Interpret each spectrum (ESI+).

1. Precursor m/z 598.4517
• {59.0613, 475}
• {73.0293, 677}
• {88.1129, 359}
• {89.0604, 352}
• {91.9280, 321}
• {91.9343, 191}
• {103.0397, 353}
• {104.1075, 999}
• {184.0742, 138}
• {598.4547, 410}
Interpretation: Tentative composition C30H64NO10+. This spectrum alone may not be enough to confirm it. RT = 5.0 min.
Assigned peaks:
- 73.0293 = C3H5O2+
- 89.0604 = C4H9O2+
- 103.0397 = C4H7O3+
- 598.4547 = C30H64NO10+ (precursor)

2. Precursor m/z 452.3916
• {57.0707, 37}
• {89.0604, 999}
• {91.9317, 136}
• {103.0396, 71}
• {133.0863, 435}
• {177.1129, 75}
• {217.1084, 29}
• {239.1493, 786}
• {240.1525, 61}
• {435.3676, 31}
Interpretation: [M+NH4]+ of C24H50O6; probably CCCCCCCCCCCCCCOCCOCCOCCOCCOCCO or a near isomer. Likely class: Organooxygen compounds. RT = 4.9 min.
Assigned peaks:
- 103.0396 = C4H7O3+
- 239.1493 = C10H23O6+
Candidates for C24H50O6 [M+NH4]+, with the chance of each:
- CCCCCCCCCCCCCCOCCOCCOCCOCCOCCO, p=74%
- none of these, p=26%

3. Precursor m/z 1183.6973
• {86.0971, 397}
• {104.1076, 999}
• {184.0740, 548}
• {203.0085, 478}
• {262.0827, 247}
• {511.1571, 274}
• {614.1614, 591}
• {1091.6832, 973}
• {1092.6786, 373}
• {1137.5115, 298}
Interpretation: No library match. Formula: undetermined. By mass alone: 104.1076 C5H14NO+, 86.0971 C5H12N+. Possible markers: 104.1076 (choline). RT = 5.0 min

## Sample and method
Organism or sample type: Homo sapiens
Instrument: Q-Exactive
Preparation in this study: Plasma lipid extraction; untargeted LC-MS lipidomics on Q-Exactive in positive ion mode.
Clinical group: normal control
Method: positive mode LC-MS, Q-Exactive
Material: plasma
Data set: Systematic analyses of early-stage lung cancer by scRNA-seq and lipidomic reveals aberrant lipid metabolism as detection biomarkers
